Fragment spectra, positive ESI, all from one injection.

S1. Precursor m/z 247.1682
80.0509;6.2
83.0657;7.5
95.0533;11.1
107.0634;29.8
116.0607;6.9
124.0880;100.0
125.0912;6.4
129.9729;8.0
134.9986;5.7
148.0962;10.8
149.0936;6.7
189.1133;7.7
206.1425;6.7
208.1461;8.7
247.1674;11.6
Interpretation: Best ion formula, uncertain: C12H19N6+. A better scan would help confirm this. Eluted at 5.3 min.
Peaks:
  80.0509: C5H6N+
  124.0880: C6H10N3+
  189.1133: C10H13N4+ loss of C2H6N2
  206.1425: C10H16N5+ loss of C2H3N
  247.1674: precursor

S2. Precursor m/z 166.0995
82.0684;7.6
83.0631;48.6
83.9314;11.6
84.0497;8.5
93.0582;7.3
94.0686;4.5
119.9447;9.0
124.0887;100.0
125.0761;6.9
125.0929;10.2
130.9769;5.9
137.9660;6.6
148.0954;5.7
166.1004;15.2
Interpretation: Best ion formula, uncertain: C8H12N3O+. A better scan would help confirm this. Eluted at 5.4 min.

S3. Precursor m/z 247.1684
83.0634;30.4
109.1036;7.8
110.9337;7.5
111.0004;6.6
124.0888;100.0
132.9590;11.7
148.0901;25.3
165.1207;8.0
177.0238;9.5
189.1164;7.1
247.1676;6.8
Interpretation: Ion formula C12H19N6+; adduct and structure open. A better scan would help confirm this. Eluted at 5.8 min.
Peaks:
  124.0888: C6H10N3+
  247.1676: precursor

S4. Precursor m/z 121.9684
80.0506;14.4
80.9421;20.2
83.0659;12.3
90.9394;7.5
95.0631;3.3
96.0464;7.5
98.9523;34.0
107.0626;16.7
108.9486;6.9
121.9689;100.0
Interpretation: Reads as inorganic or metal-containing ion. Eluted at 5.9 min.

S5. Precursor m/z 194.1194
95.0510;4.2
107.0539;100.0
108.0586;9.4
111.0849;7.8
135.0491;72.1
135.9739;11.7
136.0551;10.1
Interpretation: Formula candidates: C8H20NO2S+, score 0.17. Eluted at 6.0 min.

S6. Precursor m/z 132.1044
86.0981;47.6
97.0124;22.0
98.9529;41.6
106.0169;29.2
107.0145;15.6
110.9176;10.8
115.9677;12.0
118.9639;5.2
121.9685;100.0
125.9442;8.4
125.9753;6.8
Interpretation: Mass differences fit CH2O2 to 86.0981. Eluted at 6.1 min.

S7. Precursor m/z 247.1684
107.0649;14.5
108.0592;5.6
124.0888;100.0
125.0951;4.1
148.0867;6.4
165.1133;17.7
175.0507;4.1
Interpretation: Best ion formula, uncertain: C16H23O2+. Eluted at 6.4 min.

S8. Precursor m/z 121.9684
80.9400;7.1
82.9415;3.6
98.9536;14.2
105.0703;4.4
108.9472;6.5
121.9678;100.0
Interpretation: Probably not a sample metabolite as such: iron adduct ion, FeC4H4N+. A better scan would help confirm this. Eluted at 6.4 min.

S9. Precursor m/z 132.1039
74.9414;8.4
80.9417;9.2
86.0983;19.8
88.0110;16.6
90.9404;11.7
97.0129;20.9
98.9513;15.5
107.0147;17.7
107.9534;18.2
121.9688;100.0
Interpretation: Mass differences fit CH2O2 to 86.0983. Eluted at 6.7 min.

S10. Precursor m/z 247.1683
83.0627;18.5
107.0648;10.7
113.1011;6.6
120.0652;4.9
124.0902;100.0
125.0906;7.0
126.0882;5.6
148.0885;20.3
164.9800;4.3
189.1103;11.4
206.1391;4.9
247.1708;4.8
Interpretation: Best ion formula, uncertain: C12H19N6+. A better scan would help confirm this. Much of the strong signal is not assigned to this ion. Eluted at 6.9 min.

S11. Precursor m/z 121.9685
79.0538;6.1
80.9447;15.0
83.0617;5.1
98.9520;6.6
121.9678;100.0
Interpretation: Reads as inorganic or metal-containing ion. Eluted at 6.9 min.

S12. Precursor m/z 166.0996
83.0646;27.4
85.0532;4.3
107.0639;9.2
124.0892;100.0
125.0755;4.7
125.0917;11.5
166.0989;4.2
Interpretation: Best ion formula, uncertain: C8H12N3O+. A better scan would help confirm this. Eluted at 7.0 min.

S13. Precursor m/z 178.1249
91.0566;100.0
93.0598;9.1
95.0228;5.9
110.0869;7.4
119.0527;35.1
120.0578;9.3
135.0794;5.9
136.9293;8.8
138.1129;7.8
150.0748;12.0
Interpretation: Best ion formula, uncertain: C11H16NO+. A better scan would help confirm this. Much of the strong signal is not assigned to this ion. Eluted at 7.2 min.

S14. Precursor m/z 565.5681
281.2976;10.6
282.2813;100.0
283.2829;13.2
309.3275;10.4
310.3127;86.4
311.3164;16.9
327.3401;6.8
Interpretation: [M+H]+ of C36H72N2O2; probably N-[2-(hexadecanoylamino)ethyl]octadecanamide, CCCCCCCCCCCCCCCCCC(=O)NCCNC(=O)CCCCCCCCCCCCCCC or a near isomer. Class: Fatty Acyls. Eluted at 7.3 min.
Peaks:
  281.2976: C18H37N2+
  282.2813: C18H36NO+
  309.3275: C20H41N2+
  310.3127: C20H40NO+
  327.3401: C20H43N2O+
Ranked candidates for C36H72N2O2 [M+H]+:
  N-[2-(hexadecanoylamino)ethyl]octadecanamide, CCCCCCCCCCCCCCCCCC(=O)NCCNC(=O)CCCCCCCCCCCCCCC, p=0.73
  not listed, p=0.27

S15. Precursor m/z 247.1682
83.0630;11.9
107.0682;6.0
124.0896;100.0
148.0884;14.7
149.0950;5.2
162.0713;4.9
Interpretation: Best ion formula, uncertain: C12H19N6+. A better scan would help confirm this. Much of the strong signal is not assigned to this ion. Eluted at 7.5 min.

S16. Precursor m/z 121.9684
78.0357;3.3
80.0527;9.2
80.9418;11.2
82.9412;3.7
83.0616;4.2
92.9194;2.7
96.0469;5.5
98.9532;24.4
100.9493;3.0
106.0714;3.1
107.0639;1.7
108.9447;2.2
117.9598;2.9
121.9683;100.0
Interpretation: Reads as inorganic or metal-containing ion. Eluted at 7.5 min.

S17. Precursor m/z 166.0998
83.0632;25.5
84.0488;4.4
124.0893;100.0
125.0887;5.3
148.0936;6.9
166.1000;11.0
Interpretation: Best ion formula, uncertain: C8H12N3O+. A better scan would help confirm this. Eluted at 7.6 min.

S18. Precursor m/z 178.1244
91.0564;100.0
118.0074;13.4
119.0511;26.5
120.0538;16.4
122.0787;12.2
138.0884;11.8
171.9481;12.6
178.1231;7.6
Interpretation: Best ion formula, uncertain: C11H16NO+. A better scan would help confirm this. Much of the strong signal is not assigned to this ion. Eluted at 7.7 min.

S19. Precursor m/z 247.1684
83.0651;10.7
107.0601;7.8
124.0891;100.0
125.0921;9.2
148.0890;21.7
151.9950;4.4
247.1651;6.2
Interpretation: Best ion formula, uncertain: C12H19N6+. A better scan would help confirm this. Much of the strong signal is not assigned to this ion. Eluted at 8.0 min.

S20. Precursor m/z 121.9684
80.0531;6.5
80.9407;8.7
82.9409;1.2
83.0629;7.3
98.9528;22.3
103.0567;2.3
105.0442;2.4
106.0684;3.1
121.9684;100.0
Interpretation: Reads as inorganic or metal-containing ion. Eluted at 8.0 min.

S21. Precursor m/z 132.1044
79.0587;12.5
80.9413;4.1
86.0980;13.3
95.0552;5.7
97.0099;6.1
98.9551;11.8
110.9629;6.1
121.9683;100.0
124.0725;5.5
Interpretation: Mass differences fit CH2O2 to 86.0980. Eluted at 8.3 min.

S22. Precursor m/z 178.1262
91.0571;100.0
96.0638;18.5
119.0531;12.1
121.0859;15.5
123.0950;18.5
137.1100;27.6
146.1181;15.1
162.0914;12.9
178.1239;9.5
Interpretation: Mass differences fit C3H9N to 119.0531. Eluted at 8.3 min.

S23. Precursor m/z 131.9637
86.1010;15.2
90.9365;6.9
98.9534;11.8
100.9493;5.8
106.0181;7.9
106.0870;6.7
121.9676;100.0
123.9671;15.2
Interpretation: Reads as inorganic or metal-containing ion. A better scan would help confirm this. Eluted at 8.5 min.

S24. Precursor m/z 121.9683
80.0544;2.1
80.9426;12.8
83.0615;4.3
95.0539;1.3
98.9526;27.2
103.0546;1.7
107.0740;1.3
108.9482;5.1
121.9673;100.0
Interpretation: Reads as inorganic or metal-containing ion. Eluted at 8.6 min.

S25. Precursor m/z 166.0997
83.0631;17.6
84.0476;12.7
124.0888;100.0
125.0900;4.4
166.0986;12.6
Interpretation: Ion formula C8H12N3O+; adduct and structure open. A better scan would help confirm this. Eluted at 8.7 min.

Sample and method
Listed for the study as a whole: Mus musculus, Leishmania major
Mass spectrometer: maXis
Preparation in this study: Tissue homogenized with a bead in 50% methanol (aqueous), then 3:1 dichloromethane:methanol (organic). Kinetex C8 column, water/acetonitrile with 0.1% formic acid, maXis Impact HD QTOF, positive mode, data-dependent MS/MS.
Study: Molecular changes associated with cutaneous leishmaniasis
